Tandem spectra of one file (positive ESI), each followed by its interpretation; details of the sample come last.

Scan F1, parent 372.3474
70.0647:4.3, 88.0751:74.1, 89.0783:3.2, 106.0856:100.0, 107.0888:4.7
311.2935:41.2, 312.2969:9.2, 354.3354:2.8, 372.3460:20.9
Likely N,N-bis(2-hydroxyethyl)octadecanamide, CCCCCCCCCCCCCCCCCC(=O)N(CCO)CCO or a close isomer (C22H45NO3, [M+H]+). Class: Fatty Acyls. (p = 0.77). Observed at 10.7 min.
Possible structures for C22H45NO3 [M+H]+ (probability): N,N-bis(2-hydroxyethyl)octadecanamide, CCCCCCCCCCCCCCCCCC(=O)N(CCO)CCO, p=0.77; none of these, p=0.23

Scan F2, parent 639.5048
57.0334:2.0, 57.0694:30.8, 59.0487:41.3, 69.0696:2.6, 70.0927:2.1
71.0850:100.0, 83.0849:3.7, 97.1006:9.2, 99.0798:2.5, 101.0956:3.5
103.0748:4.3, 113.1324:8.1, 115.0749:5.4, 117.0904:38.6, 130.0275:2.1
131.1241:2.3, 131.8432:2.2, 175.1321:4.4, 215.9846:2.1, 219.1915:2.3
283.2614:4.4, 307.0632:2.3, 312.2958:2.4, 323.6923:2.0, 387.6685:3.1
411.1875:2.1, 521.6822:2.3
Ion formula probably C34H71O10+. (p = 0.51). Observed at 10.9 min.

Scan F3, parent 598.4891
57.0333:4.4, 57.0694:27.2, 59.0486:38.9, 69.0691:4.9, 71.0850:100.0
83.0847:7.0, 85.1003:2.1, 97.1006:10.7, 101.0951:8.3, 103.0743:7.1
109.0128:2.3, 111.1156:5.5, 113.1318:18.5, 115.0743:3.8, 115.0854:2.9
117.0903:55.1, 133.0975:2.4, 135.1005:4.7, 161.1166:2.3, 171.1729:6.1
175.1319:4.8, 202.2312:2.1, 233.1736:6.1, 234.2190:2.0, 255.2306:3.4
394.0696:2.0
Ion C31H68NO9+, likely [M+NH4]+ of C31H64O9; structure open. Class: Organooxygen compounds. (p = 0.90). Observed at 10.7 min.

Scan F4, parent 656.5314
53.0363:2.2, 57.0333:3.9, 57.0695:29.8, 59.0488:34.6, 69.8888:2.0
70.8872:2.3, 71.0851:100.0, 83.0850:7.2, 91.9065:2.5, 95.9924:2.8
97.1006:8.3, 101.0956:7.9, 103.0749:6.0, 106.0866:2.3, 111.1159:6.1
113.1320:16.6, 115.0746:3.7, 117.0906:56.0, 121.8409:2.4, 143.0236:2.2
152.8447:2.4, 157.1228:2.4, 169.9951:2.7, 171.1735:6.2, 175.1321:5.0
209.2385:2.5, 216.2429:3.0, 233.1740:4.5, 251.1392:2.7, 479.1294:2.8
Ion C34H74NO10+, likely [M+NH4]+ of C34H70O10; structure open. Class: Organooxygen compounds. (p = 0.83). Observed at 10.9 min.

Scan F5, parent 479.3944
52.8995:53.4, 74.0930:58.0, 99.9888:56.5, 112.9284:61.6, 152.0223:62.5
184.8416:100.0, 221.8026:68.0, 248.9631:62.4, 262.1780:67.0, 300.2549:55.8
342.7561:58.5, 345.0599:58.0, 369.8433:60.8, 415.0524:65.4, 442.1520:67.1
Ion formula probably C26H55O7+. A better scan would help confirm this. Observed at 10.5 min.

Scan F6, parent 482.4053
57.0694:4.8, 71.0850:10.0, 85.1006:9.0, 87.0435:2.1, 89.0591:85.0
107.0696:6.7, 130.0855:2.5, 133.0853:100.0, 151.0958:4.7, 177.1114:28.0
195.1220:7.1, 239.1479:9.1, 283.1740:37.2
Ion C25H56NO7+, likely [M+NH4]+ of C25H52O7; structure open. Class: Organooxygen compounds. (p = 0.89). Observed at 11.0 min.
Possible structures for C25H52O7 [M+NH4]+ (probability): CCCCCCCCCCCCCOCCOCCOCCOCCOCCOCCO, p=0.27; CCCCCCCCCCCC(C)OCCOCCOCCOCCOCCOCCO (in silico), p=0.08; none of these, p=0.65

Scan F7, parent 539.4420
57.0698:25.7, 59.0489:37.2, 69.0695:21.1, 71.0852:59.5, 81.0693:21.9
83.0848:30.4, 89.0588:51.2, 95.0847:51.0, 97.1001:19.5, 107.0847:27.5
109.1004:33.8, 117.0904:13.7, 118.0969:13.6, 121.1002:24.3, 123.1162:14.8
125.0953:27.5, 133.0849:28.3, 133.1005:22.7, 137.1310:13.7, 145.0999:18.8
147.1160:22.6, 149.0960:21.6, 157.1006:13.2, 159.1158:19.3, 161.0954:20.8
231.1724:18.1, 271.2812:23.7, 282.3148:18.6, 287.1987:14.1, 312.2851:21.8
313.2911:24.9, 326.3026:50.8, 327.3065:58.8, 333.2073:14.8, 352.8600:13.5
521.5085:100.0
By mass alone: 133.0849 C6H13O3+, 125.0953 C8H13O+, 109.1004 C8H13+, 95.0847 C7H11+, 89.0588 C4H9O2+, 83.0848 C6H11+, 71.0852 C5H11+, 59.0489 C3H7O+. Possible markers: 133.0849 (polyethylene glycol unit), 89.0588 (polyethylene glycol unit). Observed at 10.8 min.

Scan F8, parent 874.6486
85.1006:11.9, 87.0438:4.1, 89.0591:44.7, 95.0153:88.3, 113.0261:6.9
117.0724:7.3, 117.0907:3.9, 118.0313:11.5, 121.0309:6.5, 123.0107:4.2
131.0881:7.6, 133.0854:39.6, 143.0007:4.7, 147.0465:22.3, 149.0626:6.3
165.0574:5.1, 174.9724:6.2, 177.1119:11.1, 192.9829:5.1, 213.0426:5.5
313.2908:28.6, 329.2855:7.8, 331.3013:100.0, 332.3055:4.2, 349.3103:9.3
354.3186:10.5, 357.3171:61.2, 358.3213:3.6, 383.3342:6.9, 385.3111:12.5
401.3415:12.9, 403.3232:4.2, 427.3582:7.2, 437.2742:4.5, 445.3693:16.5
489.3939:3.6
Ion formula probably C44H92NO15+. A better scan would help confirm this. Observed at 11.0 min.

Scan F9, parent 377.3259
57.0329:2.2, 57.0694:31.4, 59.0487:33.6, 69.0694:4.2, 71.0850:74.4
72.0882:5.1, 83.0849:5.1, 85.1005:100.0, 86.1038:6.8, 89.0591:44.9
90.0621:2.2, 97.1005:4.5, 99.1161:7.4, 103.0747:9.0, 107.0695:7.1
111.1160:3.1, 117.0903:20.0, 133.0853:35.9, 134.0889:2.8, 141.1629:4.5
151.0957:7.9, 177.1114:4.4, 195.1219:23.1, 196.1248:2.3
Tentatively 2-[2-[2-(2-tridecoxyethoxy)ethoxy]ethoxy]ethanol, CCCCCCCCCCCCCOCCOCCOCCOCCO or a related isomer (C21H44O5, [M+H]+). Class: Organooxygen compounds. (p = 0.51). Observed at 10.4 min.
Possible structures for C21H44O5 [M+H]+ (probability): 2-[2-[2-(2-tridecoxyethoxy)ethoxy]ethoxy]ethanol, CCCCCCCCCCCCCOCCOCCOCCOCCO, p=0.35; none of these, p=0.65

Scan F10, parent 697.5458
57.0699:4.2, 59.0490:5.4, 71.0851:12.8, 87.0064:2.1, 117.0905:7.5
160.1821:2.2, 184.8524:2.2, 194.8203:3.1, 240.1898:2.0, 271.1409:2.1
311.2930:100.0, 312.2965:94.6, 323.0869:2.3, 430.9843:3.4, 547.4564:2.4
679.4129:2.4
Ion formula probably C37H77O11+. This ion alone may not settle the call. (p = 0.73). Observed at 11.1 min.

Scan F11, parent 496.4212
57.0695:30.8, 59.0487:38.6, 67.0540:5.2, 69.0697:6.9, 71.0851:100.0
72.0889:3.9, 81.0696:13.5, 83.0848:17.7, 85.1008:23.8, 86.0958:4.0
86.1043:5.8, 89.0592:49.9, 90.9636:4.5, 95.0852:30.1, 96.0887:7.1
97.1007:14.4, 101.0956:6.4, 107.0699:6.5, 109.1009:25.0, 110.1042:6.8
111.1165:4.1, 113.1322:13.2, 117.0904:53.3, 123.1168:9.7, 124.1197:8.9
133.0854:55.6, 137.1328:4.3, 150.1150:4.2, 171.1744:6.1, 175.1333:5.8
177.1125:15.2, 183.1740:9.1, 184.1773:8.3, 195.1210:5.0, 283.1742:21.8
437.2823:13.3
Tentatively 3,6,9,12,15,18-Hexaoxadotriacontan-1-ol, CCCCCCCCCCCCCCOCCOCCOCCOCCOCCOCCO or a related isomer (C26H54O7, [M+NH4]+). Class: Organooxygen compounds. (p = 0.51). Observed at 10.6 min.
Possible structures for C26H54O7 [M+NH4]+ (probability): 3,6,9,12,15,18-Hexaoxadotriacontan-1-ol, CCCCCCCCCCCCCCOCCOCCOCCOCCOCCOCCO, p=0.34; CCCCCCCCCCCCCOCC(C)OCCOCCOCCOCCOCCO (in silico), p=0.03; CCCCCCCCCCCCC(C)OCCOCCOCCOCCOCCOCCO (in silico), p=0.03; none of these, p=0.60

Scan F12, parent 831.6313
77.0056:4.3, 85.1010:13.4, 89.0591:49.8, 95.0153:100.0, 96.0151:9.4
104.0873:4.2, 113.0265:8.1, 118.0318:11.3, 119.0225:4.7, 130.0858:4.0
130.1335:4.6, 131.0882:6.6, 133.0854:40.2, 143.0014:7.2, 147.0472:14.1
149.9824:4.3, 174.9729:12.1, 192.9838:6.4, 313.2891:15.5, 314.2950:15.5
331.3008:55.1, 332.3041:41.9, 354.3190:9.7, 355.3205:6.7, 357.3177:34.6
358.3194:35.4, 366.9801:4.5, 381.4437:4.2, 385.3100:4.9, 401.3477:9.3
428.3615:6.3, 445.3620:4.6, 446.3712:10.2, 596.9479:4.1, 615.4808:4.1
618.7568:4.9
By mass alone: 133.0854 C6H13O3+, 89.0591 C4H9O2+, 85.1010 C6H13+. Possible markers: 133.0854 (polyethylene glycol unit), 89.0591 (polyethylene glycol unit). Observed at 10.9 min.

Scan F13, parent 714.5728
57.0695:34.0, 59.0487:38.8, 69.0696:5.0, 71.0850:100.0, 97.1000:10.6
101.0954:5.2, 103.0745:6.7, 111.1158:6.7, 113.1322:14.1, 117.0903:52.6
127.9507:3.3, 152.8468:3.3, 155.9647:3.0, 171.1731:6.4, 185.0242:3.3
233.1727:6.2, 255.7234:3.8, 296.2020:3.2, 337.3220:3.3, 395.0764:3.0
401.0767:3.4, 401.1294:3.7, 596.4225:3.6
Ion C37H80NO11+, likely [M+NH4]+ of C37H76O11; structure open. Class: Organooxygen compounds. (p = 0.74). Observed at 11.0 min.

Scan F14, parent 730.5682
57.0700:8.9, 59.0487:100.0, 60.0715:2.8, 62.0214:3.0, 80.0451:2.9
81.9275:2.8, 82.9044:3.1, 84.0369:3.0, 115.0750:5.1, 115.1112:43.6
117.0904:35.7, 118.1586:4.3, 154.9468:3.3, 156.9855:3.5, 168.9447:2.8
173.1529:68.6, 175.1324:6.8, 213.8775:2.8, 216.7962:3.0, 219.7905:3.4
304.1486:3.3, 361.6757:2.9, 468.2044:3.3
Ion C37H80NO12+, likely [M+NH4]+ of C37H76O12; structure open. Class: Organooxygen compounds. (p = 0.86). Observed at 10.5 min.
Possible structures for C37H76O12 [M+NH4]+ (probability): CCCCOCC(C)OCC(C)OCC(C)OCC(C)OCC(C)OCC(C)OCC(C)OCC(C)OCC(C)OCC(C)OCC(C)O, p=0.35; CCCCOC(C)COC(C)COC(C)COC(C)COC(C)COC(C)COC(C)COC(C)COC(C)COC(C)COC(C)CO, p=0.20; CCCCOCCCOCCCOCCCOCCCOCCCOCCCOCCCOCCCOCCCOCCCOCCCO, p=0.03; none of these, p=0.42

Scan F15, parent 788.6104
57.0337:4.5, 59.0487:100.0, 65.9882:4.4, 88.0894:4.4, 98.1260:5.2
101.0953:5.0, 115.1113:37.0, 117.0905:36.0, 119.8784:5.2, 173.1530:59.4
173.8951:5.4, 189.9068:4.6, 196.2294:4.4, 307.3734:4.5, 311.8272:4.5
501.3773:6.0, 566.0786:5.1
Ion C40H86NO13+, likely [M+NH4]+ of C40H82O13; structure open. Class: Organooxygen compounds. (p = 0.85). Observed at 10.6 min.
Possible structures for C40H82O13 [M+NH4]+ (probability): CCCCOCC(C)OCC(C)OCC(C)OCC(C)OCC(C)OCC(C)OCC(C)OCC(C)OCC(C)OCC(C)OCC(C)OCC(C)O, p=0.40; CCCCOC(C)COC(C)COC(C)COC(C)COC(C)COC(C)COC(C)COC(C)COC(C)COC(C)COC(C)COC(C)CO, p=0.26; none of these, p=0.34

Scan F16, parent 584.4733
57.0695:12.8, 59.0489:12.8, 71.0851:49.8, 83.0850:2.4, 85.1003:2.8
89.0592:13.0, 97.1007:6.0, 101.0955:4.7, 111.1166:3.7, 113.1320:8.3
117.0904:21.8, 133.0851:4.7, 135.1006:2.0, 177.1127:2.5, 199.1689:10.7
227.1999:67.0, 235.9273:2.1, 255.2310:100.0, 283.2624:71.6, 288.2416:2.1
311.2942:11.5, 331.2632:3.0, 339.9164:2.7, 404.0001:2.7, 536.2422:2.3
Ion formula probably C30H66NO9+. (p = 0.58). Observed at 10.5 min.
Possible structures for C30H62O9 [M+NH4]+ (probability): CCCCCCCCCCCCOCC(C)OCC(C)OCCOCCOCCOCCOCCOCCO, p=0.30; CCCCCCCCCCCCCCOCCOCCOCCOCCOCCOCCOCCOCCO, p=0.12; none of these, p=0.58

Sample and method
Source given for the study: environmental samples
MS platform: LTQ Orbitrap Elite
Study design: Coastal water and aerosol were sampled near a polluted river mouth and a reference pier to test whether coastal water pollution transfers to the air in sea spray aerosol. Non-targeted LC-MS/MS profiled dissolved organic matter in water and aerosol extracts from several sites.
Site: Tijuana River
Extract: PPL solid-phase extraction
Setting: river water (Tijuana River)
Material: seawater or river water
Method: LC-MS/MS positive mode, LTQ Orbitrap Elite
Latitude and longitude as deposited: 32.55 N, 117.08 W
Data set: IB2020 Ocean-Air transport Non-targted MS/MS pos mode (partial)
